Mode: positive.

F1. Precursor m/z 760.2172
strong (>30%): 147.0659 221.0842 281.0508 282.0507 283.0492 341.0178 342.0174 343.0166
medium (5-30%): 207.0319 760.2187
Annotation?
Reads as siloxane background ion. (p = 0.95). tR 1084 s. CE 15.

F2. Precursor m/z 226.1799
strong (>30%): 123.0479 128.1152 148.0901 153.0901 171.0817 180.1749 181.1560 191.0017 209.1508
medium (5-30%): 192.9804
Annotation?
Tentative composition C13H24NO2+. Some main peaks are unassigned, so the spectrum may be mixed. tR 1458 s. CE 15.

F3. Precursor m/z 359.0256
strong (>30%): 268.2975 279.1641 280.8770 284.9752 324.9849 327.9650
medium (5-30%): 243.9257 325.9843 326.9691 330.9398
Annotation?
No annotation. tR 904 s. CE 15.

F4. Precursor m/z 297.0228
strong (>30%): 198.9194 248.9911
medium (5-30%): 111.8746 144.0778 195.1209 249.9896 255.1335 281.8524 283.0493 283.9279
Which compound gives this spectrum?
No confident match or formula. tR 861 s. CE 15.

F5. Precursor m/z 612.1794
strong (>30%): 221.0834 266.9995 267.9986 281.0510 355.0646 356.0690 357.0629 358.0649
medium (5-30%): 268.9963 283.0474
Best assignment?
Reads as siloxane background ion. A better scan would help confirm this. (p = 0.93). tR 1216 s. CE 15.

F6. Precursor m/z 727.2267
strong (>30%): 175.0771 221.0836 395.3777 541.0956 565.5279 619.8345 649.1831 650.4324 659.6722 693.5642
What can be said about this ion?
Precursor loses C6H6 to 649.1831. The spectrum may be mixed. tR 1236 s. CE 15.

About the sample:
Mass spectrometer: Waters SYNAPT G2-S
